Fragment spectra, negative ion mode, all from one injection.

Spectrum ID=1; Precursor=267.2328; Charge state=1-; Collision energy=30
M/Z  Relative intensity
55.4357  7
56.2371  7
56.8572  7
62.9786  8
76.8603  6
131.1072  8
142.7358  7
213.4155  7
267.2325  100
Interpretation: Ion formula probably C17H31O2-. A better scan would help confirm this. Elutes at 1554 s.

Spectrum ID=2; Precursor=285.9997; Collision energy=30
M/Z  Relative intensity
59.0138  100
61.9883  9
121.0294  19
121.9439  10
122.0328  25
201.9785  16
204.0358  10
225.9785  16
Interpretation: Losses from the precursor: C2H4O2 to 225.9785. Candidate ion formulas, none certain: C11H6F2NO4S- 0.19. Elutes at 1554 s.

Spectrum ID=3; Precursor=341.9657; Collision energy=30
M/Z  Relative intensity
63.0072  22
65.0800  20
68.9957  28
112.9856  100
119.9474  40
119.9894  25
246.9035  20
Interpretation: Reads as inorganic or metal-containing ion. (p = 0.80). Elutes at 1554 s.

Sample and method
Sample origin: Caenorhabditis elegans
Instrument: Thermo Orbitrap ID-X Tribrid
Time: day 1 adult
Medium: NGM plates with OP50, 51 mM NaCl
Method: negative mode lipidomics, C18
Genotype: wild type
Material: whole worms (day 1 adults)
Run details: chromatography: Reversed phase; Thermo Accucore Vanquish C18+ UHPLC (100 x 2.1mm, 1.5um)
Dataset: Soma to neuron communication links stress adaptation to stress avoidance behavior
